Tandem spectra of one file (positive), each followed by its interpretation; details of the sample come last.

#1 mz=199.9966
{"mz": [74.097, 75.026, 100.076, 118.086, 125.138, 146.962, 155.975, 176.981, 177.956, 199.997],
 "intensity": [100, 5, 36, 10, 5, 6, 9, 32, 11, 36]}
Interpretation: Likely inorganic or metal-containing ion. A better scan would help confirm this. Eluted at 160 s.

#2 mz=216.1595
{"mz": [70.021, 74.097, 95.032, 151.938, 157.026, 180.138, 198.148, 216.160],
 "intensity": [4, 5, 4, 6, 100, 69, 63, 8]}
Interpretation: Ion C11H22NO3+, likely [M+H]+ of C11H21NO3; structure open. Eluted at 246 s.
Fragment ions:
216.160: C11H22NO3+ precursor
198.148: C11H20NO2+ (loss of H2O)
180.138: C11H18NO+ (loss of 2 H2O)
74.097: C4H12N+

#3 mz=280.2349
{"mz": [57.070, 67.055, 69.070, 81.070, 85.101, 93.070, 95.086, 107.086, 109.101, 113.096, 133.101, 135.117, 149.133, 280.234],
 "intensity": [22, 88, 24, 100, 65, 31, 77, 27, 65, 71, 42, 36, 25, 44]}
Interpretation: Tentative composition C18H31O2+. The selected precursor is its M+1 isotope peak. Eluted at 314 s.

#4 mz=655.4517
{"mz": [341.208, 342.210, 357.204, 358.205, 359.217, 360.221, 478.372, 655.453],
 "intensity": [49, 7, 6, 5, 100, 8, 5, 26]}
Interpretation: Candidate ion formulas, none certain: C35H63N2O9+, score 0.13. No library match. Eluted at 476 s.

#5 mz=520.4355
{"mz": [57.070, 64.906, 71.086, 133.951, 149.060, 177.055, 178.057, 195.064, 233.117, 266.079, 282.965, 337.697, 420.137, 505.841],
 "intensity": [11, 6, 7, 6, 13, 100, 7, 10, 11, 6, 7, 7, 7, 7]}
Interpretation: Ion C32H58NO4+, likely [M+NH4]+ of C32H54O4; structure open. A better scan would help confirm this. Eluted at 602 s.
Fragment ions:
233.117: C14H17O3+
177.055: C10H9O3+
149.060: C9H9O2+
71.086: C5H11+
57.070: C4H9+

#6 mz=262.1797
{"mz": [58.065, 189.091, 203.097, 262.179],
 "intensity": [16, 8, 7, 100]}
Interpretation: The ion is C16H24NO2+. Eluted at 702 s.
Candidates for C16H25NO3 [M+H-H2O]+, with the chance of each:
0.30 Axomadol, COc1cccc(C2(O)CC(O)CCC2CN(C)C)c1
0.70 none of these
Fragment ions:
262.179: C16H24NO2+ precursor
189.091: C12H13O2+ (loss of C4H11N)
58.065: C3H8N+

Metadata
Mass spectrometer: Q Exactive
Method: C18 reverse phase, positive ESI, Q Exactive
Material: elaidic acid
Run type: standard
Title: ONR Primary Bile acids
Repository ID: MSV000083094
